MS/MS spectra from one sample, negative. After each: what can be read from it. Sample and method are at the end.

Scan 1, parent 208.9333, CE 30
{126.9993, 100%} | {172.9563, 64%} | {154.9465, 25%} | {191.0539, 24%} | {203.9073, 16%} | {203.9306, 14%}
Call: Tentative composition C7H4Cl3O-. This scan alone may not settle the call. Much of the strong signal is not assigned to this ion. tR 268 s.

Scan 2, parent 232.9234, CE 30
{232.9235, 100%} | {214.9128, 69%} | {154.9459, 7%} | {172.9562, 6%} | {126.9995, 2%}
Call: Likely inorganic or metal-containing ion. tR 270 s.

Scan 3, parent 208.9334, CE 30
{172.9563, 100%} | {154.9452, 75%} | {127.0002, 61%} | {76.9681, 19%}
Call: Ion C7H4Cl3O-, likely [M-H]- of C7H5Cl3O; structure open. This scan alone may not settle the call. tR 272 s.

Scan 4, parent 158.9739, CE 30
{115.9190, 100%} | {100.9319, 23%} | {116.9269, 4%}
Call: Likely inorganic or metal-containing ion. tR 270 s.

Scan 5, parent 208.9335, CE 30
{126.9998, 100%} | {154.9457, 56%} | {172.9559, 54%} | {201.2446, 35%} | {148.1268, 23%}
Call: Tentative composition C7H4Cl3O-. This scan alone may not settle the call. tR 265 s.

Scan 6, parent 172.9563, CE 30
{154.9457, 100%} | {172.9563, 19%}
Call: Tentative composition C7H3Cl2O-. Possibly formed in the source. tR 267 s.

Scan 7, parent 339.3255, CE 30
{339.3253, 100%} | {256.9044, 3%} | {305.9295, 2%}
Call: Tentative composition C22H43O2-. This scan alone may not settle the call. tR 272 s.

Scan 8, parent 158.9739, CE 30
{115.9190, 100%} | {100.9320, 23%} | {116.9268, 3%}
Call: Likely inorganic or metal-containing ion. tR 267 s.

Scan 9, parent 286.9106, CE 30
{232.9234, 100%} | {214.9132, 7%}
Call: Likely inorganic or metal-containing ion. This scan alone may not settle the call. tR 268 s.

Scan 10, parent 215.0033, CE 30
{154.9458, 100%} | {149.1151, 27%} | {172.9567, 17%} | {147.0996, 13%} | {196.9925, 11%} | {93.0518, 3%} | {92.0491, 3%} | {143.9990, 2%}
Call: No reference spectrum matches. Ranked ion formulas (unconfirmed): C10H9Cl2O- 0.38. The spectrum may be mixed. tR 269 s.

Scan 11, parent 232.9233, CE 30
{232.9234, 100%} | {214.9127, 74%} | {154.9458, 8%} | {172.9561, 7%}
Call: Likely inorganic or metal-containing ion. tR 267 s.

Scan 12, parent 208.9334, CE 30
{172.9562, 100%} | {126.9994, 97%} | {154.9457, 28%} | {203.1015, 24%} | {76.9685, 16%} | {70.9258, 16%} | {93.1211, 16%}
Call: Tentative composition C7H4Cl3O-. This scan alone may not settle the call. tR 270 s.

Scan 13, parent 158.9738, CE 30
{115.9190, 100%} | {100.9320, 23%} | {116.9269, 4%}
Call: Likely inorganic or metal-containing ion. tR 265 s.

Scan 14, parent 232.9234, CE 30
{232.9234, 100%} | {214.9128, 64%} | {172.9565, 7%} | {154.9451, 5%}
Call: Likely inorganic or metal-containing ion. tR 265 s.

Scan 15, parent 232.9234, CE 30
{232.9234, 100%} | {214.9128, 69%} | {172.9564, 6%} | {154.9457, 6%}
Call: Likely inorganic or metal-containing ion. tR 272 s.

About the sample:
Organism or sample type: Homo sapiens
Acquired on: Thermo Q Exactive Plus Orbitrap
Study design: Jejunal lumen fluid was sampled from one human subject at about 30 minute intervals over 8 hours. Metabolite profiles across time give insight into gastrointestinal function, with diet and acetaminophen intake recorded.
Material: jejunum lumen supernatant
Method: CSH, negative mode
Time: time point 10
Sample: factor: Time point 10
Dataset: Metabolomics Analysis of Time-Series Gastrointestinal Lumen Samples
